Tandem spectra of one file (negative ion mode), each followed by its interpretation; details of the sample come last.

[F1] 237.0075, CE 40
major: 96.9596 [HO4S-] / 115.0034 [C4H3O4-] / 117.0184 [C4H5O4-] / 120.9965 [C3H5O3S-] / 169.0123 [C7H5O5- (H4O2S lost)] | moderate: 71.0131 [C3H3O2-] / 132.9908 / 152.9966 / 176.9470
Result: Likely formula C7H10O7S ([M-H]-, ion C7H9O7S-). This scan alone may not settle the call. The spectrum may be mixed. Retention time: 2.9 min.
Candidates for C7H10O7S [M-H]-, with the chance of each: 15% O=C(O)CC(SCC(O)C(=O)O)C(=O)O (in silico); 85% something else

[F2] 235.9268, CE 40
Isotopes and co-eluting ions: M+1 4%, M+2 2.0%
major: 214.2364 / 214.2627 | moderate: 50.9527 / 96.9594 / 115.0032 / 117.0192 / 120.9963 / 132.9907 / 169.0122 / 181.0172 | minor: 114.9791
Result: Reads as inorganic or metal-containing ion. This scan alone may not settle the call. Retention time: 2.9 min.

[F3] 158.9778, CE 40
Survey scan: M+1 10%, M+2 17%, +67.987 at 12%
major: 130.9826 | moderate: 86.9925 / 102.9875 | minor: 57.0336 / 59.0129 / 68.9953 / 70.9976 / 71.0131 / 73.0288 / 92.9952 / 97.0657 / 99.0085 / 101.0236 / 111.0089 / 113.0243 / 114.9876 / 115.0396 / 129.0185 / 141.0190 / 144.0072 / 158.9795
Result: Likely magnesium adduct ion: MgC3H3O6-. Retention time: 2.9 min.

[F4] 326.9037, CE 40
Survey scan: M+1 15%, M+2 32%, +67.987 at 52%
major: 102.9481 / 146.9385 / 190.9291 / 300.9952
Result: Reads as inorganic or metal-containing ion. Retention time: 3.0 min.

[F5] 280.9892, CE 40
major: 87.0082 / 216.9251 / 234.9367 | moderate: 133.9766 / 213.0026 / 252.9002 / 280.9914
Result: Reads as inorganic or metal-containing ion. The spectrum may be mixed. Retention time: 3.0 min.

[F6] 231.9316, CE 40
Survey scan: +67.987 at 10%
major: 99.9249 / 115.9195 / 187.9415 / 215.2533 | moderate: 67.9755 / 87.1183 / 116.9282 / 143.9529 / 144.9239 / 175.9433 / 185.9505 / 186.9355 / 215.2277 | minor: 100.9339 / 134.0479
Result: Reads as inorganic or metal-containing ion. Retention time: 3.0 min.

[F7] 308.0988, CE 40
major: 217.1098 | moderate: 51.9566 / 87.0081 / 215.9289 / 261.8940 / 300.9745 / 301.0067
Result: Tentative composition C11H18NO9-. Retention time: 3.0 min.

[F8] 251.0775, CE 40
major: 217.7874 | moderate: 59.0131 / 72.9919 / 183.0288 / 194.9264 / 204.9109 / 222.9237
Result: Tentative composition C9H15O8-. Much of the strong signal is not assigned to this ion. The spectrum may be mixed. Retention time: 3.0 min.

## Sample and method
Species: Triticum aestivum
Mass spectrometer: Thermo Q Exactive HF-X Orbitrap
Run details: method: negative polarity, C18; strain: Zhengmai 7698; extract: 80% methanol; material: grain; chromatography: Reversed phase; Thermo Hypersil GOLD C18 (100 x 2.1mm, 1.9um); cultivar: ZM7698
Title: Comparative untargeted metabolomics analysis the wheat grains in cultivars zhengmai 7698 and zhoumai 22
